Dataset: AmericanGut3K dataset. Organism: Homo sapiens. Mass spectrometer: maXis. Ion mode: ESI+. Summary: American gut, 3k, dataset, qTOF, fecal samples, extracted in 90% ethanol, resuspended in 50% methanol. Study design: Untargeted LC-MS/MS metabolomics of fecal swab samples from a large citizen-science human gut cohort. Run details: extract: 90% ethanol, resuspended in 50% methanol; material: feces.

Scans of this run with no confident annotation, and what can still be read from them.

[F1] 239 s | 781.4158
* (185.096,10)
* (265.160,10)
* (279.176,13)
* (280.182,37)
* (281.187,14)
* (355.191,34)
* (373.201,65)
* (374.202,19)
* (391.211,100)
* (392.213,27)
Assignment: Ion formula probably C44H61O12+. Another ion of the same compound would help confirm this. (p = 0.81).
Fragment ions: m/z 185.096 C13H13O+; m/z 265.160 C19H21O+; m/z 279.176 C20H23O+; m/z 280.182 C20H24O+•; m/z 355.191 C22H27O4+; m/z 373.201 C22H29O5+; m/z 391.211 C22H31O6+

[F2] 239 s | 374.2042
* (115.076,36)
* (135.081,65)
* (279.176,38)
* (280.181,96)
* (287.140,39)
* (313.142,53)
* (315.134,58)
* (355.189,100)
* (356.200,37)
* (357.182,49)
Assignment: Small ions: 135.081 C9H11O+, 115.076 C6H11O2+.

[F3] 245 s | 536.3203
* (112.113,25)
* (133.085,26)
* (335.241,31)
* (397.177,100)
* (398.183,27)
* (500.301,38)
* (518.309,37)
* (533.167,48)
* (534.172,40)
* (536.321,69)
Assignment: Mass differences fit H2O to 518.309, 2 H2O to 500.301. Small ions: 112.113 C7H14N+.

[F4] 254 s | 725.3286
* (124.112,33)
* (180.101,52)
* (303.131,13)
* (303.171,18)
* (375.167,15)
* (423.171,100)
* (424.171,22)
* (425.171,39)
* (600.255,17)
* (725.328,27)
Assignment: Small ions: 124.112 C8H14N+.

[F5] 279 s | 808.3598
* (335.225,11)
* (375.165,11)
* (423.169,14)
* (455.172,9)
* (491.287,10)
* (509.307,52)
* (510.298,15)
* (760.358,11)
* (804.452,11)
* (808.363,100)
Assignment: Mass differences fit CH4S to 760.358.

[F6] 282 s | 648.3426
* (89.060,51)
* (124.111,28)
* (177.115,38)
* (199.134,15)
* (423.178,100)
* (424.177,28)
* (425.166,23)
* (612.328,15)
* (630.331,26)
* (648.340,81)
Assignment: Mass differences fit H2O to 630.331. Small ions: 89.060 C4H9O2+.

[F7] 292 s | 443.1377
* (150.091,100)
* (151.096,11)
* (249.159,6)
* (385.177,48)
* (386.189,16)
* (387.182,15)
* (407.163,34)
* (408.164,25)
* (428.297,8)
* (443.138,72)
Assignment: Unknown.

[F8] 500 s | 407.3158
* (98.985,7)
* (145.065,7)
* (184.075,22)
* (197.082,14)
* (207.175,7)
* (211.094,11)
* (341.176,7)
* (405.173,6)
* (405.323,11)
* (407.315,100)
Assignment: No confident match or formula.

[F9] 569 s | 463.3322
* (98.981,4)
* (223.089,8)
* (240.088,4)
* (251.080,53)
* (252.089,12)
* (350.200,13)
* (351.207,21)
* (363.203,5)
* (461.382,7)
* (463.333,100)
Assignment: Ion formula probably C30H43N2O2+.

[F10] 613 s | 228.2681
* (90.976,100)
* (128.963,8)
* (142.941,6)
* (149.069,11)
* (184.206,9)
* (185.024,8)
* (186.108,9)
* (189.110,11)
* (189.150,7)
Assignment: Ion formula probably C15H34N+. Much of the strong signal is not assigned to this ion.
